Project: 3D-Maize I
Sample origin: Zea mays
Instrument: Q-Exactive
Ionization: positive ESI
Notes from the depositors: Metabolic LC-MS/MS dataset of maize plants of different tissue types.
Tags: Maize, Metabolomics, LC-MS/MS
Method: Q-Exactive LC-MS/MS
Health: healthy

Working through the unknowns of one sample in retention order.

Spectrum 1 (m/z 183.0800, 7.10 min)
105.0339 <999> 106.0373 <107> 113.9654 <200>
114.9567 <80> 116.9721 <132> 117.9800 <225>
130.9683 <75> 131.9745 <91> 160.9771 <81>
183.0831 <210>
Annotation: Likely Benzophenone, O=C(c1ccccc1)c1ccccc1 (C13H10O, [M+H]+).
Chance of each structure for C13H10O [M+H]+: Benzophenone, O=C(c1ccccc1)c1ccccc1: 0.75 | none of these: 0.25
Peak assignments: 105.0339 C7H5O+ benzoyl | 183.0831 C13H11O+ precursor

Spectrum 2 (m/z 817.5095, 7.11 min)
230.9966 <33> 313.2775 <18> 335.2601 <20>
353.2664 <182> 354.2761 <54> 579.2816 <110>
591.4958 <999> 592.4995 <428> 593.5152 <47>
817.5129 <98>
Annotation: Likely the lipid SQDG 32:0 (C41H78O12S, [M+Na]+). This ion alone may not settle the call.
Peak assignments: 353.2664 C19H38NaO4+ | 579.2816 C25H48NaO11S+ | 817.5129 C41H78NaO12S+ precursor

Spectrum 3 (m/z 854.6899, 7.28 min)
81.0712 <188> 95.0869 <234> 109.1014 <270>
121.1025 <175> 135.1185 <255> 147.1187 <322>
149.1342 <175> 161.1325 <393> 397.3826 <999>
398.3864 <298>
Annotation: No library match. Formula: undetermined. Fragments with one fitting formula: 161.1325 C12H17+, 109.1014 C8H13+.

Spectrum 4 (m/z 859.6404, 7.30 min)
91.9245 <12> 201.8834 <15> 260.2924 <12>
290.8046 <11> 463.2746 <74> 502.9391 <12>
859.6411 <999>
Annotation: Best ion formula, uncertain: C53H88NaO7+. This ion alone may not settle the call.
